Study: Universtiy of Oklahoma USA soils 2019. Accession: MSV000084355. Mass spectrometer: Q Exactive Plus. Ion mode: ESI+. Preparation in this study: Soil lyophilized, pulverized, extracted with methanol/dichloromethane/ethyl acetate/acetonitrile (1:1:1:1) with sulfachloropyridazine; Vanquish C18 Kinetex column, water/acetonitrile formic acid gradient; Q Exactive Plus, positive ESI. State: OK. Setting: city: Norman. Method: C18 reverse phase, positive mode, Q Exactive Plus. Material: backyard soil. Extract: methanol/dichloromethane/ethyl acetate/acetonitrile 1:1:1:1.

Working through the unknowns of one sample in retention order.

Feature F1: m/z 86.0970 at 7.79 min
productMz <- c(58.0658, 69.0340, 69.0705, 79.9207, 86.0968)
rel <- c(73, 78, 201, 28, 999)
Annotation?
Ion C5H12N+, likely [M+H]+ of C5H11N; structure open.
Assigned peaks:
58.0658 C3H8N+ (C2H4 lost)
69.0705 C5H9+ (NH3 lost)
86.0968 precursor
Possible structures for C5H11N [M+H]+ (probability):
Piperidine, C1CCNCC1: 0.41
3-methylbutan-1-imine, CC(C)CC=N: 0.10
2-methylbutan-1-imine, CCC(C)C=N: 0.04
none of these: 0.45

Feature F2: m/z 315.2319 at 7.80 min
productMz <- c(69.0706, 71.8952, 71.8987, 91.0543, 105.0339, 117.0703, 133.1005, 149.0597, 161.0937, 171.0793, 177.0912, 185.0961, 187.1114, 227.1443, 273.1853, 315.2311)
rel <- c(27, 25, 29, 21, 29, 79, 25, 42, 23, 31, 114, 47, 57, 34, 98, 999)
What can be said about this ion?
Ion C21H31O2+, likely [M+H]+ of C21H30O2; structure open. Class: Prenol lipids.
Assigned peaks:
69.0706 C5H9+
91.0543 C7H7+
105.0339 C7H5O+
117.0703 C9H9+ (C12H22O2 lost)
133.1005 C10H13+ (C11H18O2 lost)
149.0597 C9H9O2+ (C12H22 lost)
177.0912 C11H13O2+ (C10H18 lost)
185.0961 C13H13O+ (C8H18O lost)
187.1114 C13H15O+ (C8H16O lost)
227.1443 C16H19O+ (C5H12O lost)
273.1853 C18H25O2+ (C3H6 lost)
315.2311 precursor
Possible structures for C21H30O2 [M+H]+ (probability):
O-Methyl sugiyl ether, COc1cc2c(cc1C(C)C)C(=O)CC1C(C)(C)CCCC21C: 0.25
COC1=CC2C(C)(C)CCCC2(C)c2ccc(O)c(C(C)C)c21: 0.18
CC(C)c1cc2c(cc1OC=O)C1(C)CCCC(C)(C)C1CC2: 0.15
CC(C)c1c(O)c(C=O)cc2c1CCC1C(C)(C)CCCC21C: 0.09
COc1cc2c(cc1C(C)C)C(=O)CC1C(CCCC1(C)C)C2: 0.05
none of these: 0.28

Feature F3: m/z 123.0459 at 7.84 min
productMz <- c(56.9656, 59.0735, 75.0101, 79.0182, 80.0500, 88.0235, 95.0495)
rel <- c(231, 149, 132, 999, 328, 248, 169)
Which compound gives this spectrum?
Low-mass fragments fit 95.0495 C6H7O+, 79.0182 C5H3O+. Formula: undetermined. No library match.

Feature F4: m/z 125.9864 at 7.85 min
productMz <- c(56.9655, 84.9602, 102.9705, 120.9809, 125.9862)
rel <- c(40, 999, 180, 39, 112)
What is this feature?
Likely calcium adduct ion: CaC3H4NO2+.

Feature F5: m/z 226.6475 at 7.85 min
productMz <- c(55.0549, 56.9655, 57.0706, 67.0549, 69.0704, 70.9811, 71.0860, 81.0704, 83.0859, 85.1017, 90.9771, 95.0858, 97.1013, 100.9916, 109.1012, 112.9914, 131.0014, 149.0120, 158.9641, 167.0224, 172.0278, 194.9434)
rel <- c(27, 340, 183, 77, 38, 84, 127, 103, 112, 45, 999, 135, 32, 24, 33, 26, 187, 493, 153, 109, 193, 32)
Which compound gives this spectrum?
Formula: undetermined. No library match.

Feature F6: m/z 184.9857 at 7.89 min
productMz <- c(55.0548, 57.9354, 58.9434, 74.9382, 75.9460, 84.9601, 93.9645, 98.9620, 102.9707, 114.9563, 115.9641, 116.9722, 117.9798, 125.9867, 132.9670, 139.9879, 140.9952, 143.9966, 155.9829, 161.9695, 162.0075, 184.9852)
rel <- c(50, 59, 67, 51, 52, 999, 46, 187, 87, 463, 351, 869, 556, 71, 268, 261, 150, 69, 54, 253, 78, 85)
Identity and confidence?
Reads as inorganic or metal-containing ion.

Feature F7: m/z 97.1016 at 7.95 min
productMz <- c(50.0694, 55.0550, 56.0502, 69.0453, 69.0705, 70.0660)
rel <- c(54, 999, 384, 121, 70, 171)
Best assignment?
Neutral losses: C3H6 to 55.0550. Low-mass fragments fit 69.0705 C5H9+, 55.0550 C4H7+. Formula: undetermined. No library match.

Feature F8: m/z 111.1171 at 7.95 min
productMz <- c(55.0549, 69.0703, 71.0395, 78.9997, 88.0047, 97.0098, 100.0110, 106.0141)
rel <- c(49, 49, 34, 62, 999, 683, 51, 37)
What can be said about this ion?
Ion formula C8H15+; adduct and structure open. A better scan would help confirm this. Some main peaks are unassigned, so the spectrum may be mixed.

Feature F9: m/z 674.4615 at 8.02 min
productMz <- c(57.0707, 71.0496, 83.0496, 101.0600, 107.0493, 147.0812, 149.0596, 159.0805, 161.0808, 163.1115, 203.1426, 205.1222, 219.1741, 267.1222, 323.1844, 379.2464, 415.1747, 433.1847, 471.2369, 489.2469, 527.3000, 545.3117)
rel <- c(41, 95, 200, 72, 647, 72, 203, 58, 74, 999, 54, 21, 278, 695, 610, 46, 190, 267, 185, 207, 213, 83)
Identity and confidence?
Likely CC(C)(C)c1cc(CCC(=O)OCC(CO)(CO)COC(=O)CCc2cc(C(C)(C)C)c(O)c(C(C)(C)C)c2)cc(C(C)(C)C)c1O (C39H60O8, [M+NH4]+). Class: Benzene and substituted derivatives.
Assigned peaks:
57.0707 C4H9+
71.0496 C4H7O+
83.0496 C5H7O+
101.0600 C5H9O2+
107.0493 C7H7O+ hydroxybenzyl
147.0812 C10H11O+
149.0596 C9H9O2+
159.0805 C11H11O+
161.0808 C7H13O4+
163.1115 C11H15O+
203.1426 C14H19O+
219.1741 C15H23O+
267.1222 C14H19O5+
323.1844 C18H27O5+
433.1847 C23H29O8+
489.2469 C27H37O8+ (C12H27N lost)
545.3117 C31H45O8+ (C8H19N lost)
Possible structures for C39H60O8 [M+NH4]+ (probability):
CC(C)(C)c1cc(CCC(=O)OCC(CO)(CO)COC(=O)CCc2cc(C(C)(C)C)c(O)c(C(C)(C)C)c2)cc(C(C)(C)C)c1O: 0.76
none of these: 0.24

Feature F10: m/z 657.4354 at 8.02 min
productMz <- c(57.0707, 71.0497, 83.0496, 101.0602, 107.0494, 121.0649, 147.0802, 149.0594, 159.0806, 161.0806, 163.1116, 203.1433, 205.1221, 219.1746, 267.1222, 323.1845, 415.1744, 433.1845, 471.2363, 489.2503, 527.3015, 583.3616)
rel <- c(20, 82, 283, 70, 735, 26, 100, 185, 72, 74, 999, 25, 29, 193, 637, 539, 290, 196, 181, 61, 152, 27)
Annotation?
Likely CC(C)(C)c1cc(CCC(=O)OCC(CO)(CO)COC(=O)CCc2cc(C(C)(C)C)c(O)c(C(C)(C)C)c2)cc(C(C)(C)C)c1O (C39H60O8, [M+H]+). Class: Benzene and substituted derivatives.
Assigned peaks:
71.0497 C4H7O+
83.0496 C5H7O+
101.0602 C5H9O2+
107.0494 C7H7O+ hydroxybenzyl
147.0802 C10H11O+
149.0594 C9H9O2+
159.0806 C11H11O+
161.0806 C7H13O4+
163.1116 C11H15O+
219.1746 C15H23O+
267.1222 C14H19O5+
323.1845 C18H27O5+
415.1744 C23H27O7+
433.1845 C23H29O8+
471.2363 C27H35O7+ (C12H26O lost)
489.2503 C27H37O8+ (C12H24 lost)
527.3015 C31H43O7+ (C8H18O lost)
Possible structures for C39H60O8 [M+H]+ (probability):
CC(C)(C)c1cc(CCC(=O)OCC(CO)(CO)COC(=O)CCc2cc(C(C)(C)C)c(O)c(C(C)(C)C)c2)cc(C(C)(C)C)c1O: 0.72
none of these: 0.28

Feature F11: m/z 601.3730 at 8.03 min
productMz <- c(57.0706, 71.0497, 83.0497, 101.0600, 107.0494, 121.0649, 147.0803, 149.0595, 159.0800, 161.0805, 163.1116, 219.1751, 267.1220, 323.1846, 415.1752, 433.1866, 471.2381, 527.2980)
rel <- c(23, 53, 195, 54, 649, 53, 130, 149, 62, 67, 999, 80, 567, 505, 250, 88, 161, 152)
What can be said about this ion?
Best ion formula, uncertain: C35H53O8+.
Assigned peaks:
71.0497 C4H7O+
83.0497 C5H7O+
101.0600 C5H9O2+
107.0494 C7H7O+
121.0649 C8H9O+
147.0803 C10H11O+
149.0595 C9H9O2+
159.0800 C11H11O+
161.0805 C7H13O4+
163.1116 C11H15O+
219.1751 C15H23O+
267.1220 C14H19O5+
323.1846 C18H27O5+
415.1752 C23H27O7+ (C12H26O lost)
433.1866 C23H29O8+ (C12H24 lost)
471.2381 C27H35O7+ (C8H18O lost)
Possible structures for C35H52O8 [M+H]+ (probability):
CC(C)(C)c1cc(CCC(=O)OCC(CO)(CO)COC(=O)CCc2cc(C(C)(C)C)c(O)c(C(C)(C)C)c2)ccc1O (in silico): 0.16
none of these: 0.84

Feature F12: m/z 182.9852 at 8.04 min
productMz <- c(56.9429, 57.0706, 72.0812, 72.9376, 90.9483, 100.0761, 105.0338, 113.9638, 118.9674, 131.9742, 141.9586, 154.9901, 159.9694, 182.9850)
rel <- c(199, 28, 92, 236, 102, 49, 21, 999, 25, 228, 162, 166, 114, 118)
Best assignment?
Reads as inorganic or metal-containing ion.

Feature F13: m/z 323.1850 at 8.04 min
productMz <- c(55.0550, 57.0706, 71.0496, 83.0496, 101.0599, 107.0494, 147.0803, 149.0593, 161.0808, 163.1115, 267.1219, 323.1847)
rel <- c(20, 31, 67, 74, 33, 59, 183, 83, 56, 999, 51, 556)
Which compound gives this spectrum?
Best ion formula, uncertain: C18H27O5+.
Assigned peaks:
71.0496 C4H7O+
83.0496 C5H7O+
107.0494 C7H7O+
147.0803 C10H11O+ (C8H16O4 lost)
149.0593 C9H9O2+ (C9H18O3 lost)
161.0808 C7H13O4+ (C11H14O lost)
163.1115 C11H15O+ (C7H12O4 lost)
267.1219 C14H19O5+ (C4H8 lost)
323.1847 precursor
Possible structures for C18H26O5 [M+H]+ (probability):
CC(C)(C)c1cc(CCC(=O)OCC2(CO)COC2)ccc1O (in silico): 0.14
none of these: 0.86

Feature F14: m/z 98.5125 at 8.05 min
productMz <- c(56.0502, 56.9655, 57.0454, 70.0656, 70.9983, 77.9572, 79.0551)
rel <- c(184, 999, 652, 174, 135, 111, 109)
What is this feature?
Formula: undetermined. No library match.

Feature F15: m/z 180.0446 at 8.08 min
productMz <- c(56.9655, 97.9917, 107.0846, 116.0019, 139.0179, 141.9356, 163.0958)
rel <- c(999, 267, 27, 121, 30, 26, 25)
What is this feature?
Likely calcium adduct ion: CaC6H10N3O+.

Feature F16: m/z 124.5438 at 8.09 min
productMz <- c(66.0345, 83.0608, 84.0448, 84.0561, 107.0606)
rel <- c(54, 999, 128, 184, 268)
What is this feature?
Formula: undetermined. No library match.

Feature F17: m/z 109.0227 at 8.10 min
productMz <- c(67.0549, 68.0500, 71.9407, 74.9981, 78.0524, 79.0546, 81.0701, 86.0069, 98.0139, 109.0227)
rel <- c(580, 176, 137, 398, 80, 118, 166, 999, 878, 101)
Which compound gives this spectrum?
Formula: undetermined. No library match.

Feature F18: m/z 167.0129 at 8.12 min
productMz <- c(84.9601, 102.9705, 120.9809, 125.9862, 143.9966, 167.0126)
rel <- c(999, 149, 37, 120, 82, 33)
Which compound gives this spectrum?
Likely calcium adduct ion: CaC5H7N2O2+.

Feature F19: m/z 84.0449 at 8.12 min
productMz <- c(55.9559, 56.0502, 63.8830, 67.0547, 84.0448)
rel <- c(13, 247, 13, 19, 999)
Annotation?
Ion formula C4H6NO+; adduct and structure open. A better scan would help confirm this.
Assigned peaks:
56.0502 C3H6N+ (CO lost)
84.0448 precursor

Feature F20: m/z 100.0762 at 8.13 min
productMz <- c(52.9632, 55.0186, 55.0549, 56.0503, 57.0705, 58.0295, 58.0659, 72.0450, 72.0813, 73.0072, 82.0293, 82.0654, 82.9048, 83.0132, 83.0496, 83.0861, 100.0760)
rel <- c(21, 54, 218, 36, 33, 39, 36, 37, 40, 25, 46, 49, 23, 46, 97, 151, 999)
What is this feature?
Ion C5H10NO+, likely [M+H]+ of C5H9NO; structure open.
Assigned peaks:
55.0186 C3H3O+ (C2H7N lost)
55.0549 C4H7+ (CH3NO lost)
56.0503 C3H6N+ (C2H4O lost)
57.0705 C4H9+ (HNCO lost)
58.0295 C2H4NO+ (C3H6 lost)
58.0659 C3H8N+ (C2H2O lost)
72.0450 C3H6NO+ (C2H4 lost)
72.0813 C4H10N+ (CO lost)
82.0654 C5H8N+ (H2O lost)
83.0496 C5H7O+ (NH3 lost)
100.0760 precursor

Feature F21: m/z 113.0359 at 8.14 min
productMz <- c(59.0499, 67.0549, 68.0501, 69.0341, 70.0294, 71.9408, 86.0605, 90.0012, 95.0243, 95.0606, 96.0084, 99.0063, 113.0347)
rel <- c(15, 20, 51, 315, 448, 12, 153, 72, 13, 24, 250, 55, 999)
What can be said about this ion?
[M+H]+ of C4H4N2O2; best candidate, uncertain: Uracil, O=c1cc[nH]c(=O)[nH]1.
Assigned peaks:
70.0294 C3H4NO+ (HNCO lost)
96.0084 C4H2NO2+ (NH3 lost)
113.0347 precursor
Possible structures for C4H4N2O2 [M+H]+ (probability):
Uracil, O=c1cc[nH]c(=O)[nH]1: 0.52
none of these: 0.48

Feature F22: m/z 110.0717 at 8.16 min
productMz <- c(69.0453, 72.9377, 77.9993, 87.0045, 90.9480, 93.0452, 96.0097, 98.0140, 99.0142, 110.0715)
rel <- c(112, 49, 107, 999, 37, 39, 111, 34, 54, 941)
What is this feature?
Ion C5H8N3+, likely [M+H]+ of C5H7N3; structure open.
